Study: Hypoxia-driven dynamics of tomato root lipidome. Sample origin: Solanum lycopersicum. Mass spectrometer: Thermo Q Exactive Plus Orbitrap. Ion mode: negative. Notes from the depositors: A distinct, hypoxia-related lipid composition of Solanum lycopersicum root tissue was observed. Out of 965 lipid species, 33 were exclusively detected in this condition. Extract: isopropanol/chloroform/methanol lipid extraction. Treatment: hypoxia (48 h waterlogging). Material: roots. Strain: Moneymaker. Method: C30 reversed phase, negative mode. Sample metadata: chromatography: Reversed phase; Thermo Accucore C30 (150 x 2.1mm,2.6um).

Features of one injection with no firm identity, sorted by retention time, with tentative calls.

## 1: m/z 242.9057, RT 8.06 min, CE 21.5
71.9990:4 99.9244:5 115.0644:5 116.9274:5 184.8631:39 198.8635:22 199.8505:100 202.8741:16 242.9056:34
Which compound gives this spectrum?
Reads as inorganic or metal-containing ion.

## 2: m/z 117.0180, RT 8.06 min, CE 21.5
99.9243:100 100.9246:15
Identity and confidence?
Reads as inorganic or metal-containing ion. A better scan would help confirm this. The spectrum may be mixed.

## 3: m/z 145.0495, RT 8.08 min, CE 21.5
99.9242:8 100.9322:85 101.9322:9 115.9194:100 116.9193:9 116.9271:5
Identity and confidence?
Reads as inorganic or metal-containing ion. The spectrum may be mixed.

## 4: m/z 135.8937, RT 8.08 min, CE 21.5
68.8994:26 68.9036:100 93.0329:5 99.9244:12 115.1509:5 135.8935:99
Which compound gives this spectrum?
Reads as inorganic or metal-containing ion.

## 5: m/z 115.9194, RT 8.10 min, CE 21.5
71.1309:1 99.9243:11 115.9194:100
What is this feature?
Reads as inorganic or metal-containing ion. A better scan would help confirm this.

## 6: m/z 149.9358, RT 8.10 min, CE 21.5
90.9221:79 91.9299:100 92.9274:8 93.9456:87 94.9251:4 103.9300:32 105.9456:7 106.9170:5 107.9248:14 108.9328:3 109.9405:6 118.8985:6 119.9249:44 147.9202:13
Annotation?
Reads as inorganic or metal-containing ion.

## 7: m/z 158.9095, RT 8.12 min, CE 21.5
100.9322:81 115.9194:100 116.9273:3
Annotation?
Reads as inorganic or metal-containing ion. The spectrum may be mixed.

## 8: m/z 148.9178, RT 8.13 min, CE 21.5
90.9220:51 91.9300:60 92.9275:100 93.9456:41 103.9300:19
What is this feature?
Reads as inorganic or metal-containing ion.

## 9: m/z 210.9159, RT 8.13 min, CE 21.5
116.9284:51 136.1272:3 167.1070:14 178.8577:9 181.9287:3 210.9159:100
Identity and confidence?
Reads as inorganic or metal-containing ion. A better scan would help confirm this.

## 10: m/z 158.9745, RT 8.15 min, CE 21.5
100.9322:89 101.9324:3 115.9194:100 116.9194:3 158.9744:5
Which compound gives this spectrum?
Reads as inorganic or metal-containing ion.

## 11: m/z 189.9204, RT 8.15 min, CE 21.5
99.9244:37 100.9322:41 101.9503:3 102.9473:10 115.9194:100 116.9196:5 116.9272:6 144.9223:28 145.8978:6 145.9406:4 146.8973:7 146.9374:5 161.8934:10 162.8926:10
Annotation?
Reads as inorganic or metal-containing ion.

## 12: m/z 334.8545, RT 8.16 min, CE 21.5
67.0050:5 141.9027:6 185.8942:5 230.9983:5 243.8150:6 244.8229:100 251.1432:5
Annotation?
Reads as inorganic or metal-containing ion.

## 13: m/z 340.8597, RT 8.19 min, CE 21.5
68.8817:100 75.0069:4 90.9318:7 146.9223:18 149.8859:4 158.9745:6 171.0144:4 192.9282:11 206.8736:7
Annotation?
Reads as inorganic or metal-containing ion. The spectrum may be mixed.

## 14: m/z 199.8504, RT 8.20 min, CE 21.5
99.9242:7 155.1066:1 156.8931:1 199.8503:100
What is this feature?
Reads as inorganic or metal-containing ion.

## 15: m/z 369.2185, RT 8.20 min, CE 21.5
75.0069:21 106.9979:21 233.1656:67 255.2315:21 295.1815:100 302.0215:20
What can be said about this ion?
Ion formula probably C22H29N2O3-. A better scan would help confirm this.
Peaks:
295.1815 C19H23N2O- (loss of C3H6O2)
233.1656 C14H21N2O-
